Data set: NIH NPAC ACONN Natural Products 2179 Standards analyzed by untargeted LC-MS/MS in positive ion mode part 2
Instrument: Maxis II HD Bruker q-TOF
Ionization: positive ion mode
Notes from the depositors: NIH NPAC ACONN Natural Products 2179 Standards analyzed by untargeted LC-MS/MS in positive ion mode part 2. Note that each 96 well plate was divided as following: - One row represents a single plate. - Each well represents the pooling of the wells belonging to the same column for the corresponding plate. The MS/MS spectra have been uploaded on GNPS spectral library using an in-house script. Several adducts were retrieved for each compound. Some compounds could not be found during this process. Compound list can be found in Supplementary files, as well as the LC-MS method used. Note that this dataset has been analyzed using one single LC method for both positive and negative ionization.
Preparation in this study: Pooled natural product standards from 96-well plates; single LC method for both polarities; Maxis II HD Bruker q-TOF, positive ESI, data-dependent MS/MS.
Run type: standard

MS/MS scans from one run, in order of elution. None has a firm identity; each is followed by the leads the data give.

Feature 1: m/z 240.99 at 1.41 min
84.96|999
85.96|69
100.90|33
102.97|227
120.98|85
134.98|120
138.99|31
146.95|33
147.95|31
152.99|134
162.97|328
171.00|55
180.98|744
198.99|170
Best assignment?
Reads as inorganic or metal-containing ion. Confidence 0.80.

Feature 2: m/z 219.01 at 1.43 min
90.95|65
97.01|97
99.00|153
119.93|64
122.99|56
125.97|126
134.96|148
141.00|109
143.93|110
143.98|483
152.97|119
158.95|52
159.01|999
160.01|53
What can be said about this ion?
Reads as inorganic or metal-containing ion. This scan alone may not settle the call. Confidence 0.66.

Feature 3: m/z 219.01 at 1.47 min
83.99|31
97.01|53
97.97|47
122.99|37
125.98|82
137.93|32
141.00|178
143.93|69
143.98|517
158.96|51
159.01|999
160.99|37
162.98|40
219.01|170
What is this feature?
Reads as inorganic or metal-containing ion. This scan alone may not settle the call. Confidence 0.57.

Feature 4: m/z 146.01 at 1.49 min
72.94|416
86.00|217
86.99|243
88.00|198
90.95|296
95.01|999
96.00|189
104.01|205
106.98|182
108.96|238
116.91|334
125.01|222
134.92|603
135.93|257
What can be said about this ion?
Reads as inorganic or metal-containing ion. This scan alone may not settle the call. Confidence 0.71.

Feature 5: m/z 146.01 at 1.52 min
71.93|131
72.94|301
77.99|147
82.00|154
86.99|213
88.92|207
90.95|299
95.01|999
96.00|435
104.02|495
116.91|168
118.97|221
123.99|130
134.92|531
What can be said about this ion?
Reads as inorganic or metal-containing ion. This scan alone may not settle the call. Confidence 0.78.

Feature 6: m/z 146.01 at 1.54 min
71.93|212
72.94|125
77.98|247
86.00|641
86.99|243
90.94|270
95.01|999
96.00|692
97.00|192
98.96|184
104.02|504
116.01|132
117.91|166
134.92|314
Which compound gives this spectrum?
Reads as inorganic or metal-containing ion. This scan alone may not settle the call. Confidence 0.72.

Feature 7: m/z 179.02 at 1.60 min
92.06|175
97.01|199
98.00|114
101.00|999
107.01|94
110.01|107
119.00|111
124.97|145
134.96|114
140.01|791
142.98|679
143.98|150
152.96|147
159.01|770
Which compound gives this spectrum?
Ion formula probably C4H12NaO2S2+. This scan alone may not settle the call.

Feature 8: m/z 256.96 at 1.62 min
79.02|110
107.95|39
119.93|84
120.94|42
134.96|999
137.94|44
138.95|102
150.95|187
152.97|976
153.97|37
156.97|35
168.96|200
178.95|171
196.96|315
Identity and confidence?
Reads as inorganic or metal-containing ion. Confidence 0.80.

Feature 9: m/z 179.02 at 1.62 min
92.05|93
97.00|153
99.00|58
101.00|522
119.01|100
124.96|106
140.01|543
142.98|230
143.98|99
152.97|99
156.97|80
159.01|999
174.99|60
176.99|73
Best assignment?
Ion formula probably C4H12NaO2S2+. This scan alone may not settle the call.

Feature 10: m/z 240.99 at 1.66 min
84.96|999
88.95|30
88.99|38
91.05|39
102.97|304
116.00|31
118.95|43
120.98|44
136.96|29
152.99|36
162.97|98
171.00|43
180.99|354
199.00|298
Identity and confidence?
Reads as inorganic or metal-containing ion. This scan alone may not settle the call. Confidence 0.73.

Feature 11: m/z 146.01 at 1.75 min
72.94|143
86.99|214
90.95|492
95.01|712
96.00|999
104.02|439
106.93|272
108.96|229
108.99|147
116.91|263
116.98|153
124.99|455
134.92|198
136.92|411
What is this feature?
Reads as inorganic or metal-containing ion. This scan alone may not settle the call. Confidence 0.77.

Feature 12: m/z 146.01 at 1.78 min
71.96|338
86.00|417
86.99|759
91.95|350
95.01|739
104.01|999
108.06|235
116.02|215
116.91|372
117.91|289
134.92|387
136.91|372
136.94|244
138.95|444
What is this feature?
Reads as inorganic or metal-containing ion. This scan alone may not settle the call. Confidence 0.75.

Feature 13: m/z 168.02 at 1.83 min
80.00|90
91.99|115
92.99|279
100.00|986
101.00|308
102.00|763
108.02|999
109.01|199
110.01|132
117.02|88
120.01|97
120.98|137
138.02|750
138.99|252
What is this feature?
Reads as magnesium adduct ion (MgC5H8N2OS+). Confidence 0.67.

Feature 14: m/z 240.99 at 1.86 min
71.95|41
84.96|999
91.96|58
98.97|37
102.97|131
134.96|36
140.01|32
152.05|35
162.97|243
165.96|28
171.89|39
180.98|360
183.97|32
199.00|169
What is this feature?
Reads as inorganic or metal-containing ion. Confidence 0.80.

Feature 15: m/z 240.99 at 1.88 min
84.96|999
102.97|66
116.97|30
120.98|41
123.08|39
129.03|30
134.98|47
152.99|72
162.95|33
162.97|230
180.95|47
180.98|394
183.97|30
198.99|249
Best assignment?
Reads as inorganic or metal-containing ion. Confidence 0.80.

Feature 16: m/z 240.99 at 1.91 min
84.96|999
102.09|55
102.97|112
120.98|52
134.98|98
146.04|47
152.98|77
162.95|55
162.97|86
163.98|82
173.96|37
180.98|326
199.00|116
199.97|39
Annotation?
Reads as inorganic or metal-containing ion. This scan alone may not settle the call. Confidence 0.77.

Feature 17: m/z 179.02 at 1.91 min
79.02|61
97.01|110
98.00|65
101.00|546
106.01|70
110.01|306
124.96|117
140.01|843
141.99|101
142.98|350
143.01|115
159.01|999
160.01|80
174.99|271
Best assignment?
Ion formula probably C4H12NaO2S2+. This ion alone may not settle the call.

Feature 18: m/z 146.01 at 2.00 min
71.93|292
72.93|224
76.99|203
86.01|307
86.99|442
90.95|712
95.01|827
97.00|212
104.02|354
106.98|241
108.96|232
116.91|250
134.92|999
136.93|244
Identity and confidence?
Reads as inorganic or metal-containing ion. This scan alone may not settle the call. Confidence 0.77.

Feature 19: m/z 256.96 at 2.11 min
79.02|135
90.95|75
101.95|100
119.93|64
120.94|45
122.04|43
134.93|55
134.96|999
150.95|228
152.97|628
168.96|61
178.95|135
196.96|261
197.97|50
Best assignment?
Reads as inorganic or metal-containing ion. Confidence 0.80.

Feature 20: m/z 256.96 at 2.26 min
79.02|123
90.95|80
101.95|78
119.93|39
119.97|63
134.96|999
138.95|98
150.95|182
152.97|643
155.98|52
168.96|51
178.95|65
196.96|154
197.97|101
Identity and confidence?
Reads as inorganic or metal-containing ion. Confidence 0.80.

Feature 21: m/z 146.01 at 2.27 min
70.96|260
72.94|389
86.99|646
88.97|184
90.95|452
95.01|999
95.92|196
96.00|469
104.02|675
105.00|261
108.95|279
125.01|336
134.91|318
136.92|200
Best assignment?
Reads as inorganic or metal-containing ion. This scan alone may not settle the call. Confidence 0.72.

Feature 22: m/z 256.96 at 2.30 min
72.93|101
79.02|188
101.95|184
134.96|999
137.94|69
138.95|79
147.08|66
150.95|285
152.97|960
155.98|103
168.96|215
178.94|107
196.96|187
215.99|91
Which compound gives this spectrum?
Reads as inorganic or metal-containing ion. Confidence 0.80.

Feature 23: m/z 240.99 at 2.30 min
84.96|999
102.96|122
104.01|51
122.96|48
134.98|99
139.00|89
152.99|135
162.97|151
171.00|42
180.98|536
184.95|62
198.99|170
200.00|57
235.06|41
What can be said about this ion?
Reads as inorganic or metal-containing ion. Confidence 0.80.

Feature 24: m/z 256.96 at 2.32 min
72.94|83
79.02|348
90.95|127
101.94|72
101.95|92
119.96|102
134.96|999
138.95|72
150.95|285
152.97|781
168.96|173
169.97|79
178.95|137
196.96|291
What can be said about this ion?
Reads as inorganic or metal-containing ion. Confidence 0.80.

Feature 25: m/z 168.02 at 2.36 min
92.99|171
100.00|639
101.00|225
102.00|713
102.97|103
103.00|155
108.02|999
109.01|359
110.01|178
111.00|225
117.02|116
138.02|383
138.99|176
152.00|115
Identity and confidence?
Reads as magnesium adduct ion (MgC5H8N2OS+). Confidence 0.67.

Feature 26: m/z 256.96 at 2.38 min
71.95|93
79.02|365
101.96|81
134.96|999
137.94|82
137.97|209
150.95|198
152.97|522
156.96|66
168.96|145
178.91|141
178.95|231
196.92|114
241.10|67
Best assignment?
Reads as inorganic or metal-containing ion. This scan alone may not settle the call. Confidence 0.78.

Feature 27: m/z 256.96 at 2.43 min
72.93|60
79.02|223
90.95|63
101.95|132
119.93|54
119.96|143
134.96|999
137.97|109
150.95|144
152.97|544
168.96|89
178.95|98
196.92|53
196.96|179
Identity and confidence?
Reads as inorganic or metal-containing ion. Confidence 0.80.

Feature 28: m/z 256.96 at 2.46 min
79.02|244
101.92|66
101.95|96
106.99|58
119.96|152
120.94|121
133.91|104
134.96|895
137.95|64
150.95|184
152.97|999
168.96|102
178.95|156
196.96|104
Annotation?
Reads as inorganic or metal-containing ion. Confidence 0.80.

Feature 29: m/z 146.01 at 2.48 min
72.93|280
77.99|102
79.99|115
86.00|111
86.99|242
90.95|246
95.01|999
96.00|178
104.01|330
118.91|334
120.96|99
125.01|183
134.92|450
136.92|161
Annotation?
Reads as inorganic or metal-containing ion. This scan alone may not settle the call. Confidence 0.78.
